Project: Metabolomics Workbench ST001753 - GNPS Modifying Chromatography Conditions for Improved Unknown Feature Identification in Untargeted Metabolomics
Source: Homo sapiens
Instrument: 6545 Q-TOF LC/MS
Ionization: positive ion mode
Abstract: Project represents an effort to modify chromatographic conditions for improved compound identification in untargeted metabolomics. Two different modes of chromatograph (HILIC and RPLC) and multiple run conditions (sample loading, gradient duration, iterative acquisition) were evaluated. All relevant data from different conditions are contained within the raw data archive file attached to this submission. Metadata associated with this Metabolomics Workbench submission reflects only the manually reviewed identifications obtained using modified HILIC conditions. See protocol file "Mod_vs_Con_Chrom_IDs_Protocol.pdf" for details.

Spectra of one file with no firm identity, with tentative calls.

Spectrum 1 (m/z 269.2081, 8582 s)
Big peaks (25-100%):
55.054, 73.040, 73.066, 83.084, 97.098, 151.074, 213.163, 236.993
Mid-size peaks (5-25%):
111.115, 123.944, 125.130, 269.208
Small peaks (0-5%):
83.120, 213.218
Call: Fragments with one fitting formula: 73.066 C4H9O+, 55.054 C4H7+. No confident formula. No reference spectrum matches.

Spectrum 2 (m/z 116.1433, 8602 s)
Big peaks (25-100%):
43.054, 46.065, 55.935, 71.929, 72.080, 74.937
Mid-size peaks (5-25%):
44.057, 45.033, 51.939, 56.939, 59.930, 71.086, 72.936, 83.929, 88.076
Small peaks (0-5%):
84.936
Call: Likely formula C7H17N ([M+H]+, ion C7H18N+). Some main peaks are unassigned, so the spectrum may be mixed.

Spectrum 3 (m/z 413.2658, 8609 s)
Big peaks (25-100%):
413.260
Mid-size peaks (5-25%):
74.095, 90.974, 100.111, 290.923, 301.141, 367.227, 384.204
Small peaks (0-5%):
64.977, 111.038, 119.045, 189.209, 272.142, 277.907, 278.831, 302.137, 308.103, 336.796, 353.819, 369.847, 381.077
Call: Fragments with one fitting formula: 100.111 C6H14N+, 74.095 C4H12N+. No confident formula. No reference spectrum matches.
